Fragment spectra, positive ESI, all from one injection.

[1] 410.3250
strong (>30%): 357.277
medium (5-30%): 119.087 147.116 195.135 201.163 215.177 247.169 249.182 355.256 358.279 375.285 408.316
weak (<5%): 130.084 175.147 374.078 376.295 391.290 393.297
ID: The ion is C24H44NO4+. This scan alone may not settle the call. Estimated probability 0.98. Retention 7.0 min.
Annotated peaks: 147.116 C11H15+; 175.147 C13H19+; 201.163 C15H21+; 357.277 C24H37O2+
Possible structures for C24H40O4 [M+NH4]+ (probability): Hyodeoxycholic acid, CC(CCC(=O)O)C1CCC2C3CC(O)C4CC(O)CCC4(C)C3CCC12C: 0.06; ChenoDeoxyCholic acid, CC(CCC(=O)O)C1CCC2C3C(O)CC4CC(O)CCC4(C)C3CCC12C: 0.04; Isodeoxycholic acid, CC(CCC(=O)O)C1CCC2C3C(O)CC4CCCCC4(C)C3CC(O)C12C: 0.03; Deoxycholic acid, CC(CCC(=O)O)C1CCC2C3CCC4CC(O)CCC4(C)C3CC(O)C12C: 0.03; other: 0.84

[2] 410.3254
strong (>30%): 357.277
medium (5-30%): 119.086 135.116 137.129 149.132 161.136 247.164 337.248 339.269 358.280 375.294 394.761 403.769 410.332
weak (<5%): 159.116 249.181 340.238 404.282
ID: [M+NH4]+ of C24H40O4; a weak lead is ChenoDeoxyCholic acid, CC(CCC(=O)O)C1CCC2C3C(O)CC4CC(O)CCC4(C)C3CCC12C or something close to it. Likely class: Steroids and steroid derivatives. Estimated probability 0.56. Retention 6.9 min.
Annotated peaks: 135.116 C10H15+; 149.132 C11H17+; 159.116 C12H15+; 357.277 C24H37O2+
Possible structures for C24H40O4 [M+NH4]+ (probability): Hyodeoxycholic acid, CC(CCC(=O)O)C1CCC2C3CC(O)C4CC(O)CCC4(C)C3CCC12C: 0.07; ChenoDeoxyCholic acid, CC(CCC(=O)O)C1CCC2C3C(O)CC4CC(O)CCC4(C)C3CCC12C: 0.06; CC(C(=O)O)C(C)C1CCC2C3C(O)CC4CC(O)CCC4(C)C3CCC12C: 0.04; Deoxycholic acid, CC(CCC(=O)O)C1CCC2C3CCC4CC(O)CCC4(C)C3CC(O)C12C: 0.04; other: 0.79

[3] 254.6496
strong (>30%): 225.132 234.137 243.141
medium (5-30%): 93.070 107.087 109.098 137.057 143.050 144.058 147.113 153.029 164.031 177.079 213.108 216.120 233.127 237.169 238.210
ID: No formula scored well. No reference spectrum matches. Retention 7.0 min.

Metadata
Organism: Mus musculus
MS platform: maXis
Material: feces
Antibiotics: none
Method: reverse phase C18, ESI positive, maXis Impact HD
Strain: C57Bl/6
Health: T1d, NASH driven HCC
Time: 6 months
Extract: ethanol-water (9:1)
Treatment: high-fat diet
Dataset: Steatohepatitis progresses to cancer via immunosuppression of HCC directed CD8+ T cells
